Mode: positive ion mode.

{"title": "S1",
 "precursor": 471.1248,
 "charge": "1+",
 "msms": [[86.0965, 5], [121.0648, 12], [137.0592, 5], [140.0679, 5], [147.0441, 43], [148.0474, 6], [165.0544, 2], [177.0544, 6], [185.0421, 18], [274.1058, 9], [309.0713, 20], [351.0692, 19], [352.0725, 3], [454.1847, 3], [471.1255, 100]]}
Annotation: Neutral losses: C6H10O5 to 309.0713. Fragments with one fitting formula: 86.0965 C5H12N+. RT = 2.8 min

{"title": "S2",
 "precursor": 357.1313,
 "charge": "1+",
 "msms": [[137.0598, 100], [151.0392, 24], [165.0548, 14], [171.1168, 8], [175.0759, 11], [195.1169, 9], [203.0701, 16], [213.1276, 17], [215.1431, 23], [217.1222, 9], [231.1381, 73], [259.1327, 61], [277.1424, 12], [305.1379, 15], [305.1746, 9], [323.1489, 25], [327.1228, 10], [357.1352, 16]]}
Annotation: Fragment formulas: 259.1327 C16H19O3+, 151.0392 C8H7O3+, 137.0598 C8H9O2+. Tentative composition C20H21O6+. (p = 0.63). RT = 2.8 min

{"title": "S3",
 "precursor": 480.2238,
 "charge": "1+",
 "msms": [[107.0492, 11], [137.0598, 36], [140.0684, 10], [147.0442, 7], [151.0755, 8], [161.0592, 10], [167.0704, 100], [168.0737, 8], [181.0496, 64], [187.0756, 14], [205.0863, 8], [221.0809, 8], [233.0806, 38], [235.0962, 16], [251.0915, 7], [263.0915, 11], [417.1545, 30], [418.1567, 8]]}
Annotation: Fragment formulas: 233.0806 C13H13O4+, 181.0496 C9H9O4+, 167.0704 C9H11O3+, 137.0598 C8H9O2+. Likely formula C24H30O9 ([M+NH4]+, ion C24H34NO9+). (p = 0.82). RT = 2.9 min

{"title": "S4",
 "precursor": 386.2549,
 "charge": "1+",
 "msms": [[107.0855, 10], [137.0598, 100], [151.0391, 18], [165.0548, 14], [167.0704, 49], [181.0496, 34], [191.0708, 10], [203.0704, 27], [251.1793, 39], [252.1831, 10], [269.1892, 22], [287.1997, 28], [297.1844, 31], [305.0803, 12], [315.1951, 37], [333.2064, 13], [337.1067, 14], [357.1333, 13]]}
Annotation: Assigned ions: 167.0704 C9H11O3+, 137.0598 C8H9O2+. Likely formula C20H32O6 ([M+NH4]+, ion C20H36NO6+). (p = 0.88). RT = 2.9 min

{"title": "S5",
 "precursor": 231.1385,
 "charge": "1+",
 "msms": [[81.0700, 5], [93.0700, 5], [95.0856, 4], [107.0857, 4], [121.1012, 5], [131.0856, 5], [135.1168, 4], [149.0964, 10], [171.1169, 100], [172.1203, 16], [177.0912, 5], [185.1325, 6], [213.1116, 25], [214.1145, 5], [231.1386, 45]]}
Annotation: Neutral losses: C2H4O2 to 171.1169. Main product ions: 185.1325 C14H17+, 177.0912 C11H13O2+, 171.1169 C13H15+, 149.0964 C10H13O+, 121.1012 C9H13+, 81.0700 C6H9+. Tentative composition C15H19O2+. (p = 0.82). RT = 2.9 min

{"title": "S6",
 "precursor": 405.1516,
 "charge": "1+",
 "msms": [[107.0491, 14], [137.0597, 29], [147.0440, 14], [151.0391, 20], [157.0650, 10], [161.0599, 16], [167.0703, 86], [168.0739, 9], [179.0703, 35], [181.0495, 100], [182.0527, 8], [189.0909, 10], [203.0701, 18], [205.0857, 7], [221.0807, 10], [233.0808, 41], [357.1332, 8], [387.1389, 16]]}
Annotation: Fragments: 233.0808 C13H13O4+, 181.0495 C9H9O4+, 179.0703 C10H11O3+, 167.0703 C9H11O3+. Likely formula C21H24O8 ([M+H]+, ion C21H25O8+). (p = 0.74). RT = 2.9 min.
Possible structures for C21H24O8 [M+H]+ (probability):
- COc1cc(C=CCO)ccc1OC(CO)C(=O)c1cc(OC)c(O)c(OC)c1 (in silico), p=10%
- Nitidanin, COc1cc(C2Oc3cc(C=CCO)cc(OC)c3OC2CO)cc(OC)c1O, p=7%
- COc1cc(O)cc(C2OCC3(O)C(c4cc(OC)c(O)c(OC)c4)OCC23)c1, p=5%
- something else, p=78%

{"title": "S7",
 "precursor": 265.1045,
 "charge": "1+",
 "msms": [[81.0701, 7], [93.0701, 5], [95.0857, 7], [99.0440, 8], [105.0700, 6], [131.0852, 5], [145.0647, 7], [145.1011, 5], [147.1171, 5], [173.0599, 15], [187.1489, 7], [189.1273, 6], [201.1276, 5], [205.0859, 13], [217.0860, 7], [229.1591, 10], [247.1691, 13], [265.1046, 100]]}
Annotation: Fragment formulas: 205.0859 C12H13O3+, 173.0599 C11H9O2+, 145.0647 C10H9O+, 99.0440 C5H7O2+, 95.0857 C7H11+, 81.0701 C6H9+. Tentative composition C12H18NaO5+. (p = 0.66). RT = 2.9 min

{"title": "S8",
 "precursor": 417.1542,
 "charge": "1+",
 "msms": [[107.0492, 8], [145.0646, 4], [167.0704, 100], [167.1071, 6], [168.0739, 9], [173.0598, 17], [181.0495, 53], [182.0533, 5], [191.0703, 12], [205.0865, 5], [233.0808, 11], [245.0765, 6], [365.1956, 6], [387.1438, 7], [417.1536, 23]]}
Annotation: Fragment formulas: 181.0495 C9H9O4+, 167.0704 C9H11O3+. [M+H-H2O]+ of C22H26O9; best candidate, uncertain: Ciwujiatone, COc1cc(C(=O)C2COC(c3cc(OC)c(O)c(OC)c3)C2CO)cc(OC)c1O. Likely class: Furanoid lignans. (p = 0.56). RT = 2.9 min.
Possible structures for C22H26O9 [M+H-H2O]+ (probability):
- Ciwujiatone, COc1cc(C(=O)C2COC(c3cc(OC)c(O)c(OC)c3)C2CO)cc(OC)c1O, p=56%
- COc1cc(C2OCC3C2COC3(O)c2cc(OC)c(O)c(OC)c2)cc(OC)c1O (in silico), p=3%
- something else, p=41%

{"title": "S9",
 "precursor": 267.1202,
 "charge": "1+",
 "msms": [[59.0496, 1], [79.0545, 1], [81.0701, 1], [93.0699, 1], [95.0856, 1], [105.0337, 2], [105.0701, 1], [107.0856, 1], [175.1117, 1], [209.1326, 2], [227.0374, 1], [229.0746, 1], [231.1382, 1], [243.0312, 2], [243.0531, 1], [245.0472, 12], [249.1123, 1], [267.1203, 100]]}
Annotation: Tentative composition C12H20NaO5+. Another ion of the same compound would help confirm this. RT = 2.9 min

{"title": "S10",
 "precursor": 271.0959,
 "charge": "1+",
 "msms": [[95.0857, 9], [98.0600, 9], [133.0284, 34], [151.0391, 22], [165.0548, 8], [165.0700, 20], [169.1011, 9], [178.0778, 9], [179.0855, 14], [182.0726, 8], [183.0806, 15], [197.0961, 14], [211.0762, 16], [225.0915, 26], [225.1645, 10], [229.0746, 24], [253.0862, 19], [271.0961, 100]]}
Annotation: Neutral losses: H2O to 253.0862, CH2O2 to 225.0915, C2H4O2 to 211.0762, C2H2O3 to 197.0961. Fragments with one fitting formula: 169.1011 C13H13+, 95.0857 C7H11+. RT = 3.0 min

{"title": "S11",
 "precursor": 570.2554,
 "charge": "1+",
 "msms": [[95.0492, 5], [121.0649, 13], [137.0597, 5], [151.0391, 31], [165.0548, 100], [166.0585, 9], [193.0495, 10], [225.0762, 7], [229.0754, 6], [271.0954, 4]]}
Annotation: Likely formula C27H36O12 ([M+NH4]+, ion C27H40NO12+). (p = 0.71). RT = 3.0 min.
Possible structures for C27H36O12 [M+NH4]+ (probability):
- CC=C1C(OC2CC(CO)C(O)C(O)C2O)OC=C(C(=O)OC)C1CC(=O)OCC(OC)c1ccc(O)cc1 (in silico), p=9%
- CC=C1C(OC2CC(CO)C(O)C(O)C2O)OC=C(C(=O)OC)C1CC(=O)OCCc1ccc(OC)c(O)c1 (in silico), p=4%
- something else, p=87%

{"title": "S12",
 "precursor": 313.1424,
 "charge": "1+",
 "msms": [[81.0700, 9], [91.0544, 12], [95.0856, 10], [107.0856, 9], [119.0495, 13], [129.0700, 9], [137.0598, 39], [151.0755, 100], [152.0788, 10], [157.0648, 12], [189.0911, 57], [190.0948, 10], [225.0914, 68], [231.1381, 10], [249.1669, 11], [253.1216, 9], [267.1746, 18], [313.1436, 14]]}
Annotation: Fragments: 225.0914 C15H13O2+, 189.0911 C12H13O2+, 157.0648 C11H9O+, 151.0755 C9H11O2+, 137.0598 C8H9O2+, 119.0495 C8H7O+. Tentative composition C19H21O4+. (p = 0.90). RT = 3.0 min

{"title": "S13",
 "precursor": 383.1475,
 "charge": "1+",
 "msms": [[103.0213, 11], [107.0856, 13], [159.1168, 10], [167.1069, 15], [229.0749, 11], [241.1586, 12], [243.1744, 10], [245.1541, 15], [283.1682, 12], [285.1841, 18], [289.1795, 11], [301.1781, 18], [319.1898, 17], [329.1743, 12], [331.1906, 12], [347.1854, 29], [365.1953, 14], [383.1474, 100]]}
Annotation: Tentative composition C20H24NaO6+. This scan alone may not settle the call. (p = 0.81). RT = 3.0 min

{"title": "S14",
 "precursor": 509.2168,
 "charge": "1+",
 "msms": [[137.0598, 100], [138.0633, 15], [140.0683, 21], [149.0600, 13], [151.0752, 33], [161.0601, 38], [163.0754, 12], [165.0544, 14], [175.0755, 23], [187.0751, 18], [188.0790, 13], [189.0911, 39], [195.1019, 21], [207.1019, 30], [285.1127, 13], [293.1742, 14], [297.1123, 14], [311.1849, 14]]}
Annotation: Likely formula C29H32O8 ([M+H]+, ion C29H33O8+). (p = 0.79). RT = 3.0 min

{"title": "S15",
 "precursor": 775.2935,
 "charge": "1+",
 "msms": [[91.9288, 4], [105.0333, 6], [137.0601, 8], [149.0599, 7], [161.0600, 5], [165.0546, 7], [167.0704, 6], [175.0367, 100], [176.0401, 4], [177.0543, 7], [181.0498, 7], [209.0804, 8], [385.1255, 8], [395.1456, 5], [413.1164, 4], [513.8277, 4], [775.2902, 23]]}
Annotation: Main product ions: 385.1255 C19H22NaO7+, 209.0804 C11H13O4+, 177.0543 C10H9O3+, 175.0367 C8H8NaO3+, 149.0599 C9H9O2+, 137.0601 C8H9O2+. Likely formula C40H48O14 ([M+Na]+, ion C40H48NaO14+). (p = 0.81). RT = 3.0 min.
Possible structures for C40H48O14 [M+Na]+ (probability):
- COc1cc(C(O)C(CO)Oc2ccc(C(O)C(CO)Oc3ccc(C4Oc5c(OC)cc(CCCO)cc5C4CO)cc3OC)cc2OC)ccc1O (in silico), p=16%
- something else, p=84%

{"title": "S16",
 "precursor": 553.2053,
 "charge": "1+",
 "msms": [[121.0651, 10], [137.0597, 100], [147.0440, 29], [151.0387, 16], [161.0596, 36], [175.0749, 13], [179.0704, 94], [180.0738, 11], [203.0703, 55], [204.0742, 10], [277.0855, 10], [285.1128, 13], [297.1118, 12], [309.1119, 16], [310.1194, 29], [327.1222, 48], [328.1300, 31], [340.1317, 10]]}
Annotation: Assigned ions: 327.1222 C19H19O5+, 203.0703 C12H11O3+, 179.0704 C10H11O3+, 161.0596 C10H9O2+, 147.0440 C9H7O2+, 137.0597 C8H9O2+. Tentative composition C30H33O10+. (p = 0.77). RT = 3.1 min

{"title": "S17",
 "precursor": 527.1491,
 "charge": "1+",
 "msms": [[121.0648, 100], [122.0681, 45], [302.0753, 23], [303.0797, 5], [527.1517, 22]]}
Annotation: Tentative composition C25H28NaO11+. This scan alone may not settle the call. (p = 0.69). RT = 3.1 min

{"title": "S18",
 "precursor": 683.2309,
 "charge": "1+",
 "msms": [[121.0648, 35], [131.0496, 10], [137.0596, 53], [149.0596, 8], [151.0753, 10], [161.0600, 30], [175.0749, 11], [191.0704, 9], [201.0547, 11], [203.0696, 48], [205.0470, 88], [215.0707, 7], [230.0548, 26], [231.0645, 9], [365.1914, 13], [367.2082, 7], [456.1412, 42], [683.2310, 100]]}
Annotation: Likely formula C33H40O14 ([M+Na]+, ion C33H40NaO14+). Likely class: Furanoid lignans. This scan alone may not settle the call. (p = 0.84). RT = 3.1 min

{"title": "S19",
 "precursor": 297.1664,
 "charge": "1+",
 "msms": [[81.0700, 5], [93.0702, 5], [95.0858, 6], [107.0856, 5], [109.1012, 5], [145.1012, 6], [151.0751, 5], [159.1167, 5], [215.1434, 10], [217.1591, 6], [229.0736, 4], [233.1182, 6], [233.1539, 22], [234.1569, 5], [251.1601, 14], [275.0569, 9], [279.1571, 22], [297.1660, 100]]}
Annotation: Neutral losses: H2O to 279.1571, CH2O2 to 251.1601. Tentative composition C14H26NaO5+. This scan alone may not settle the call. RT = 3.2 min

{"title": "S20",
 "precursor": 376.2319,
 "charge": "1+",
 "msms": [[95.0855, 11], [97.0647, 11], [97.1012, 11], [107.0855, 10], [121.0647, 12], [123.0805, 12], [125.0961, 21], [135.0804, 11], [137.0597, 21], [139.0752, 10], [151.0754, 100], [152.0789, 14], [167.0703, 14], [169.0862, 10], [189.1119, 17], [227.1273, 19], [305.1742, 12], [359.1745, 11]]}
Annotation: Formula candidates: C18H34NO7+ (91% of fragment height). Under C18H34NO7+: fragment formulas: 227.1273 C12H19O4+, 151.0754 C9H11O2+, 137.0597 C8H9O2+, 125.0961 C8H13O+. RT = 3.2 min

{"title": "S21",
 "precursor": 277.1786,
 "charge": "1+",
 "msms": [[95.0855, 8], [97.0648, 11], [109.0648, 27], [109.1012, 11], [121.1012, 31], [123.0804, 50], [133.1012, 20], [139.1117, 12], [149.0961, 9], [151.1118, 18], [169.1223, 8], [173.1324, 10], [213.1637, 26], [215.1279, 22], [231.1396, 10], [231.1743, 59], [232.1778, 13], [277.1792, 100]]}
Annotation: Neutral losses: CH2O2 to 231.1743, CH2O2 + H2O to 213.1637. Main product ions: 231.1743 C16H23O+, 123.0804 C8H11O+. [M+H]+ of C17H24O3; best candidate, uncertain: 13-Keto-8(14)-Podocarpen-18-oic acid, CC1(C(=O)O)CCCC2(C)C3CCC(=O)C=C3CCC12. (p = 0.57). RT = 3.2 min.
Possible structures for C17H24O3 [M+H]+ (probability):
- 13-Keto-8(14)-Podocarpen-18-oic acid, CC1(C(=O)O)CCCC2(C)C3CCC(=O)C=C3CCC12, p=57%
- something else, p=43%

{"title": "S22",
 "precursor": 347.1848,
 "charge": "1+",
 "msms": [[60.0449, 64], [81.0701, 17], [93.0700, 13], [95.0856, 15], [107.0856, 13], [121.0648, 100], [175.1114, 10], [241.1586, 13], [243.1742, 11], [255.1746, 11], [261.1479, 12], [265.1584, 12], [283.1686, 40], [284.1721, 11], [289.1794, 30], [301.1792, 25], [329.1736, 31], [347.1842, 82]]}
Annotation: Neutral losses: H2O to 329.1736, CH2O2 to 301.1792, CH2O2 + H2O to 283.1686. Main product ions: 329.1736 C20H25O4+, 283.1686 C19H23O2+, 121.0648 C8H9O+. Likely formula C20H26O5 ([M+H]+, ion C20H27O5+). (p = 0.86). RT = 3.2 min

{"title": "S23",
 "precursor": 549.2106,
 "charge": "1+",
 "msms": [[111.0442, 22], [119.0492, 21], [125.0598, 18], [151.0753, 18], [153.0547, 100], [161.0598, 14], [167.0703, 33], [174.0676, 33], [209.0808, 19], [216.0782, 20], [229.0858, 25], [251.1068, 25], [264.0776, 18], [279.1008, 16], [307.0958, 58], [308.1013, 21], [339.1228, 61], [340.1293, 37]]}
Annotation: Fragment formulas: 339.1228 C20H19O5+, 307.0958 C19H15O4+, 153.0547 C8H9O3+. Tentative composition C31H33O9+. (p = 0.74). RT = 3.2 min

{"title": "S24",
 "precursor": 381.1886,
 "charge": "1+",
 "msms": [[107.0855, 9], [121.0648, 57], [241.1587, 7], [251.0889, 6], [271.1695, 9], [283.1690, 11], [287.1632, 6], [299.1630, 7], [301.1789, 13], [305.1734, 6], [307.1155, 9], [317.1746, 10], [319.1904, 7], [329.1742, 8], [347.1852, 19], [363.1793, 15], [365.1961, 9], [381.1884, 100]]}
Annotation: Neutral losses: H2O to 363.1793. Formula candidates: C20H29O7+ (91% of fragment height). Top candidate: [M+H]+ of C20H28O7. Under C20H29O7+: main product ions: 363.1793 C20H27O6+, 317.1746 C19H25O4+, 301.1789 C19H25O3+, 283.1690 C19H23O2+, 121.0648 C8H9O+, 107.0855 C8H11+. RT = 3.2 min

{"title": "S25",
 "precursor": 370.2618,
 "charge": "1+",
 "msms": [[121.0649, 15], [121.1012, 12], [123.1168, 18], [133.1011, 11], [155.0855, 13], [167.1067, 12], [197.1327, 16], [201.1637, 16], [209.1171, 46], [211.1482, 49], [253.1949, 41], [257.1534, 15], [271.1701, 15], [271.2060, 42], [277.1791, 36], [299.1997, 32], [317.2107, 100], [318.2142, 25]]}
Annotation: Fragments with one fitting formula: 155.0855 C12H11+, 133.1011 C10H13+, 123.1168 C9H15+, 121.1012 C9H13+, 121.0649 C8H9O+. RT = 3.2 min

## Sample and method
Source: Mus musculus
MS platform: Q Exactive
Study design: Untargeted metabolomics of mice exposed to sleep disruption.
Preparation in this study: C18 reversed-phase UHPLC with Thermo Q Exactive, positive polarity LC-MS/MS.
This injection: method: C18 reversed-phase UHPLC, positive mode, Q Exactive; treatment: sleep disruption (group not specified); strain: C57BL/6N
Title: ONR MouseStudy
